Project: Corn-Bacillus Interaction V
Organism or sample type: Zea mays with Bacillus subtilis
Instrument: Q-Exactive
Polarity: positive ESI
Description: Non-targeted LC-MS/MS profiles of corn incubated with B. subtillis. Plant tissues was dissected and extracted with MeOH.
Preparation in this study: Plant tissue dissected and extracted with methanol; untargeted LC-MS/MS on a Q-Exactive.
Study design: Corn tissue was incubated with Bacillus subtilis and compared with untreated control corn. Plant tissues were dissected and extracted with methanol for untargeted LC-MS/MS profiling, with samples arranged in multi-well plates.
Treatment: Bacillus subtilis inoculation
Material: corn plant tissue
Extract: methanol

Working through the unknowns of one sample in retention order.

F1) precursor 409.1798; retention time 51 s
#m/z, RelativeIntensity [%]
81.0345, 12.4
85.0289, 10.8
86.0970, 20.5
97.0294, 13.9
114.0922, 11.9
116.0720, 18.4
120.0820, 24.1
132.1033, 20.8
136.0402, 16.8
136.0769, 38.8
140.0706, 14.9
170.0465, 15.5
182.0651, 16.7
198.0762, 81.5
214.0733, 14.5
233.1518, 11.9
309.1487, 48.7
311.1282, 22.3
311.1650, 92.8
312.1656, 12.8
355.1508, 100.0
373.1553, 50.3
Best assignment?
Ion formula probably C16H29N2O10+. This scan alone may not settle the call.

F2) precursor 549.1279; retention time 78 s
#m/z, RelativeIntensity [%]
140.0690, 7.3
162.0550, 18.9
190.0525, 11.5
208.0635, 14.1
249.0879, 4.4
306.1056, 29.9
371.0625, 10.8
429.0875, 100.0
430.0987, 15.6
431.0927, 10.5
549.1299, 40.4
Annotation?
Reads as siloxane background ion. Confidence 0.95.

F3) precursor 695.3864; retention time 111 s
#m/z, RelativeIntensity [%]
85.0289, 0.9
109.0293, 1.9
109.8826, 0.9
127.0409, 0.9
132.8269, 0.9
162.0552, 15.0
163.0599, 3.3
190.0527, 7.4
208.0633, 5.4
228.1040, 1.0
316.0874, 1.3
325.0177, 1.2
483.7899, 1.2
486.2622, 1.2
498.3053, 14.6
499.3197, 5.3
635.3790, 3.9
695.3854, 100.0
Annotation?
Small ions: 109.0293 C6H5O2+, 85.0289 C4H5O2+. No formula scored well. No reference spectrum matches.

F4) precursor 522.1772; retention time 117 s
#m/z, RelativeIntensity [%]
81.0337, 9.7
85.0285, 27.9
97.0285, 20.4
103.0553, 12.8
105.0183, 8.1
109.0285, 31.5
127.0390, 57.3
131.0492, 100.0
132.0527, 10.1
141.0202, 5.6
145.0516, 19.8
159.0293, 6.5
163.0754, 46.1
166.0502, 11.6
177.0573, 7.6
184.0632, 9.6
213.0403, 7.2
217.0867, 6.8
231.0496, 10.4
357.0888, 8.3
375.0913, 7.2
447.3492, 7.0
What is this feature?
Small ions: 105.0183 C3H5O4+, 85.0285 C4H5O2+, 81.0337 C5H5O+. No formula scored well. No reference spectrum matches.

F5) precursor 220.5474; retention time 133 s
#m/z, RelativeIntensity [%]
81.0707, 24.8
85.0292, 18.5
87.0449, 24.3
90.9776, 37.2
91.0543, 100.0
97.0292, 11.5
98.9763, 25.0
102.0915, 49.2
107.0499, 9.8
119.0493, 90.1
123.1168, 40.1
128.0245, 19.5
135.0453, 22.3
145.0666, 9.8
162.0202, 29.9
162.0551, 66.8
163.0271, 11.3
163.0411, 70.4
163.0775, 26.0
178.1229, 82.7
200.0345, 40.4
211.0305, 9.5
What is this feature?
No formula scored well. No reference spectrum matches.

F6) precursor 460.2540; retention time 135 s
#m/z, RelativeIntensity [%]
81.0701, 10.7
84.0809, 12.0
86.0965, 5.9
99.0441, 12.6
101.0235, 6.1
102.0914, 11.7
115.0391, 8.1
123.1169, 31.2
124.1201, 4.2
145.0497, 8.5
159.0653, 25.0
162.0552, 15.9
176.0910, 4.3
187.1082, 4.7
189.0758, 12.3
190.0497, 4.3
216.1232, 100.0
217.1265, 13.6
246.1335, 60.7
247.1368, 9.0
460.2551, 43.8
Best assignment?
Ion formula probably C22H38NO9+. Confidence 0.87.
Peak formulas, by exact mass: m/z 460.2551 C22H38NO9+ (precursor); m/z 246.1335 C11H20NO5+; m/z 216.1232 C10H18NO4+; m/z 190.0497 C10H8NO3+; m/z 189.0758 C8H13O5+; m/z 176.0910 C7H14NO4+; m/z 162.0552 C9H8NO2+; m/z 159.0653 C7H11O4+; m/z 145.0497 C6H9O4+; m/z 123.1169 C9H15+; m/z 115.0391 C5H7O3+; m/z 102.0914 C5H12NO+; m/z 101.0235 C4H5O3+; m/z 99.0441 C5H7O2+; m/z 86.0965 C5H12N+; m/z 84.0809 C5H10N+; m/z 81.0701 C6H9+

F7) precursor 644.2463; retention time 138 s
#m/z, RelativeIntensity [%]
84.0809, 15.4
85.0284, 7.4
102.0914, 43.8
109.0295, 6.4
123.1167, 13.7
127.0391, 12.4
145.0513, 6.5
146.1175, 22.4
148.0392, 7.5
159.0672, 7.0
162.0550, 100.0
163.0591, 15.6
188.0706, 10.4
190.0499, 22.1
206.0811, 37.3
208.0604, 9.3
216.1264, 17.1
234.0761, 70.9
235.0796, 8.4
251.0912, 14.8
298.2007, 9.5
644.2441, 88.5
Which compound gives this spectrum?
Small ions: 127.0391 C6H7O3+, 123.1167 C9H15+, 85.0284 C4H5O2+, 84.0809 C5H10N+. Commonly read as 84.0809 (lysine or pipecolate immonium), though other structures fit. No formula scored well. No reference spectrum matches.

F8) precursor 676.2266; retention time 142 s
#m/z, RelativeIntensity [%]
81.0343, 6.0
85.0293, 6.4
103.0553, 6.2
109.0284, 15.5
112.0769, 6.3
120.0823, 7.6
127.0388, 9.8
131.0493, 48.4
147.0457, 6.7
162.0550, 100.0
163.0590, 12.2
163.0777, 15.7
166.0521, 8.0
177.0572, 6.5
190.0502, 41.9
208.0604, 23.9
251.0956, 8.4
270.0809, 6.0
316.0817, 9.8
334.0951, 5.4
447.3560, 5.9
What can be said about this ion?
Small ions: 85.0293 C4H5O2+, 81.0343 C5H5O+. No formula scored well. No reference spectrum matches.

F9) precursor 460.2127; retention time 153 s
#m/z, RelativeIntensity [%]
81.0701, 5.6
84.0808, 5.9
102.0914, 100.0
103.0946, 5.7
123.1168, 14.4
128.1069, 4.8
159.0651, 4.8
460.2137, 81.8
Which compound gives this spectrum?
Formula candidates: C28H30NO5+ (score 0.59, explains 86%). Top candidate: [M+H]+ of C28H29NO5. If C28H30NO5+: assigned ions: 159.0651 C7H11O4+, 128.1069 C7H14NO+, 123.1168 C9H15+, 102.0914 C5H12NO+, 84.0808 C5H10N+, 81.0701 C6H9+. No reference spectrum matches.

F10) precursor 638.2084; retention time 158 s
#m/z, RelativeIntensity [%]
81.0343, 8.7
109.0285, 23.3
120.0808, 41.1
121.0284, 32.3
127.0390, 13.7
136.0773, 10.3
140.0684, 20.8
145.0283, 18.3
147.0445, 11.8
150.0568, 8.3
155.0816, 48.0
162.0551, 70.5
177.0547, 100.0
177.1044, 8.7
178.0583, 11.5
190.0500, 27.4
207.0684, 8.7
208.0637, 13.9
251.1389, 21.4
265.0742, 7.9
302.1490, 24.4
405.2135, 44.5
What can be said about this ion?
Ion formula probably C29H36NO15+. Confidence 0.56.
Peak formulas, by exact mass: m/z 190.0500 C10H8NO3+; m/z 177.0547 C10H9O3+; m/z 162.0551 C9H8NO2+; m/z 147.0445 C9H7O2+; m/z 145.0283 C9H5O2+; m/z 127.0390 C6H7O3+; m/z 121.0284 C7H5O2+; m/z 109.0285 C6H5O2+; m/z 81.0343 C5H5O+

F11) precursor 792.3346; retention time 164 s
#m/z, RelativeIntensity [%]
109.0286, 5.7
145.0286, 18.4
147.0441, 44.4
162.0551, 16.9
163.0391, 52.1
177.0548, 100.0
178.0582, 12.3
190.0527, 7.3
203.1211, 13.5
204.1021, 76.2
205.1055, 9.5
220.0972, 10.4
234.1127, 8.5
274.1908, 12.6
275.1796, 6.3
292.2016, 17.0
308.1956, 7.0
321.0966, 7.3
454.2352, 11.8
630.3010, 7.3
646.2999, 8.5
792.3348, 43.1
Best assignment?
Ion C41H50N3O13+, likely [M+H]+ of C41H49N3O13; structure open. Confidence 0.80.
Peak formulas, by exact mass: m/z 792.3348 C41H50N3O13+ (precursor); m/z 630.3010 C32H44N3O10+ (C9H6O3 lost); m/z 454.2352 C25H32N3O5+; m/z 321.0966 C16H17O7+; m/z 308.1956 C16H26N3O3+; m/z 292.2016 C16H26N3O2+; m/z 275.1796 C21H23+; m/z 274.1908 C16H24N3O+; m/z 234.1127 C13H16NO3+; m/z 220.0972 C12H14NO3+; m/z 204.1021 C12H14NO2+; m/z 177.0548 C10H9O3+; m/z 163.0391 C9H7O3+; m/z 162.0551 C9H8NO2+; m/z 147.0441 C9H7O2+; m/z 145.0286 C9H5O2+; m/z 109.0286 C6H5O2+

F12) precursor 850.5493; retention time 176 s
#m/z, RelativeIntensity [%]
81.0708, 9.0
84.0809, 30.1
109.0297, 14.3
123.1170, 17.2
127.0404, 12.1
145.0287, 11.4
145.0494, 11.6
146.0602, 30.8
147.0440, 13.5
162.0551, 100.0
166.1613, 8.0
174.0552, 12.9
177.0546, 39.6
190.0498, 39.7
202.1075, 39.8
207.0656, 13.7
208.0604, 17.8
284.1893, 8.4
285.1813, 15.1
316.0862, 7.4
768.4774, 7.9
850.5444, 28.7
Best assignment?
Small ions: 123.1170 C9H15+, 84.0809 C5H10N+, 81.0708 C6H9+. Commonly read as 84.0809 (lysine or pipecolate immonium), though other structures fit. No formula scored well. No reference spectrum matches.

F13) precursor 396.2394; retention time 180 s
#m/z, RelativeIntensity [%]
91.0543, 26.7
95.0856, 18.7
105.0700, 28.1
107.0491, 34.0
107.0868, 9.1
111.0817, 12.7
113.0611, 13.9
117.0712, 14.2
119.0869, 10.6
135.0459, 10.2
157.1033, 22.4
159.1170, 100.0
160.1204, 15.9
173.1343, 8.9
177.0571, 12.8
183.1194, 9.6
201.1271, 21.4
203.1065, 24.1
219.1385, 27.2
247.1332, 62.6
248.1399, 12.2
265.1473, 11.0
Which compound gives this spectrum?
Small ions: 159.1170 C12H15+, 105.0700 C8H9+, 95.0856 C7H11+, 91.0543 C7H7+. Commonly read as 91.0543 (benzyl or tropylium), though other structures fit. Formula candidates: C21H34NO6+ (score 0.17, explains 68%). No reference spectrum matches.

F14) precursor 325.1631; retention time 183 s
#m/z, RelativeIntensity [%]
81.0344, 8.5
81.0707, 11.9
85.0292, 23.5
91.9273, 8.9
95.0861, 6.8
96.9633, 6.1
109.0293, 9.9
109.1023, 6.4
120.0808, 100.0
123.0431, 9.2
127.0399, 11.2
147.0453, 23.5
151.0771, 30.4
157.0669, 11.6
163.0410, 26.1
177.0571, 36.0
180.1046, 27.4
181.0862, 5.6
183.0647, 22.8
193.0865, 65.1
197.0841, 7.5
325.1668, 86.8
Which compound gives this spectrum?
Small ions: 127.0399 C6H7O3+, 120.0808 C8H10N+, 109.0293 C6H5O2+, 95.0861 C7H11+, 85.0292 C4H5O2+, 81.0707 C6H9+, 81.0344 C5H5O+. Commonly read as 120.0808 (phenylalanine immonium), though other structures fit. No formula scored well. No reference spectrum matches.

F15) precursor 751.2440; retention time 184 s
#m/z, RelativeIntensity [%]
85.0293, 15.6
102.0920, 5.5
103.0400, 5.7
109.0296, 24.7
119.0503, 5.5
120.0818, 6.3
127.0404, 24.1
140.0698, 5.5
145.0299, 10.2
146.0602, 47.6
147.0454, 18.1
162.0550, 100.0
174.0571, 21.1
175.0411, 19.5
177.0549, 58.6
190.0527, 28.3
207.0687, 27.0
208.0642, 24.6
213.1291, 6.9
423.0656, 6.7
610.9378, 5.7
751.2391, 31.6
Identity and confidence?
Small ions: 102.0920 C5H12NO+, 85.0293 C4H5O2+. No formula scored well. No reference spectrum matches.

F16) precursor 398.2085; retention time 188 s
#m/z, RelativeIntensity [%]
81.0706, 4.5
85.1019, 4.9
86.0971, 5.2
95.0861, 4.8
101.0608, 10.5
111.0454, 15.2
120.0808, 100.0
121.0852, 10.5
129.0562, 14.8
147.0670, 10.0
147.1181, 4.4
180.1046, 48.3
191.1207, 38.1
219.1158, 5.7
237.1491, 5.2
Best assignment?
Ion C22H28N3O4+, likely [M+H]+ of C22H27N3O4; structure open.

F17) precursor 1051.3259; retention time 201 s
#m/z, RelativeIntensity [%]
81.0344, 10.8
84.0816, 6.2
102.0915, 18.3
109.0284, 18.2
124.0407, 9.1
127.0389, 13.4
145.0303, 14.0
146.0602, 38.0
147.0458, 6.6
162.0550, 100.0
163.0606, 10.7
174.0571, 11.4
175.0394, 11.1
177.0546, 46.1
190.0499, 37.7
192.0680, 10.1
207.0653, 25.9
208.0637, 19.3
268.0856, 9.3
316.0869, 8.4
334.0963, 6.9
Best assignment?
Small ions: 102.0915 C5H12NO+, 84.0816 C5H10N+, 81.0344 C5H5O+. No formula scored well. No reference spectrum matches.

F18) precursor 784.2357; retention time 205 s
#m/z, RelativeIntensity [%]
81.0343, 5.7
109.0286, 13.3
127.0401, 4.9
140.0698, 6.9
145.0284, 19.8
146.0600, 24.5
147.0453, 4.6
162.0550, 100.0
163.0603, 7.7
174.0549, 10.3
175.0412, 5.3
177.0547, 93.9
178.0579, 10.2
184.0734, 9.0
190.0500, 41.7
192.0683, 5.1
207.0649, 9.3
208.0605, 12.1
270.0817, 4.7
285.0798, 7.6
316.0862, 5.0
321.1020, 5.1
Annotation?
Small ions: 109.0286 C6H5O2+, 81.0343 C5H5O+. No formula scored well. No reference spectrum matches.

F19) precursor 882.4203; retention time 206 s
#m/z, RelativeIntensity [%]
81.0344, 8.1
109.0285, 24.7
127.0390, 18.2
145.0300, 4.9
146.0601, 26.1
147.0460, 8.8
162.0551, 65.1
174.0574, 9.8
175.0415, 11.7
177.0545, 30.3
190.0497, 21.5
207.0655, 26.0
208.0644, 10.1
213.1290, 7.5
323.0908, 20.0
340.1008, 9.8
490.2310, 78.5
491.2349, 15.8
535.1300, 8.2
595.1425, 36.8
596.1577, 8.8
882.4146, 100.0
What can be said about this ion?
Small ions: 109.0285 C6H5O2+, 81.0344 C5H5O+. No formula scored well. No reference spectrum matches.

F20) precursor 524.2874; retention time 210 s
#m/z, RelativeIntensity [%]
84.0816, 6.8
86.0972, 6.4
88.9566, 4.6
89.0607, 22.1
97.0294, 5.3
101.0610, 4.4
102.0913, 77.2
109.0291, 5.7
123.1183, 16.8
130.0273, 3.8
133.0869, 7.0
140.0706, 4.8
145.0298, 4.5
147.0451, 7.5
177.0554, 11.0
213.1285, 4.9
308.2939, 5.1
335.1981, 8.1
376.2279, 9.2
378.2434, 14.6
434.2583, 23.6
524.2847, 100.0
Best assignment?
Ion formula probably C26H39N5NaO5+. This ion alone may not settle the call. Confidence 0.54.
Peak formulas, by exact mass: m/z 524.2847 C26H39N5NaO5+ (precursor); m/z 213.1285 C15H17O+; m/z 177.0554 C10H9O3+; m/z 147.0451 C9H7O2+; m/z 140.0706 C7H10NO2+; m/z 109.0291 C6H5O2+; m/z 102.0913 C5H12NO+; m/z 97.0294 C5H5O2+; m/z 86.0972 C5H12N+; m/z 84.0816 C5H10N+

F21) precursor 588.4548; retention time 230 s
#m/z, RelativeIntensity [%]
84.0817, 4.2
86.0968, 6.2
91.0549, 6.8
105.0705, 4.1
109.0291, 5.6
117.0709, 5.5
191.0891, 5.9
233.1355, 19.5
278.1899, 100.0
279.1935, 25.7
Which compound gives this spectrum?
Small ions: 109.0291 C6H5O2+, 91.0549 C7H7+, 86.0968 C5H12N+. No formula scored well. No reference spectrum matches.

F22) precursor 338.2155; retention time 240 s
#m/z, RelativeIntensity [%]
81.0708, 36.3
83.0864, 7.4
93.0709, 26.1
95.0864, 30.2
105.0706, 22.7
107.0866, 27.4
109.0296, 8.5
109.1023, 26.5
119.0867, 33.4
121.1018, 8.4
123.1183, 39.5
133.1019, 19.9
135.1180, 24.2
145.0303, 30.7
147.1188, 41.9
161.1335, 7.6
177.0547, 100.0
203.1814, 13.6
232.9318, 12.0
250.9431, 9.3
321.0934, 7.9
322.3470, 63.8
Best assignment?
Small ions: 161.1335 C12H17+, 133.1019 C10H13+, 121.1018 C9H13+, 105.0706 C8H9+, 95.0864 C7H11+, 83.0864 C6H11+, 81.0708 C6H9+. No formula scored well. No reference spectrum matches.
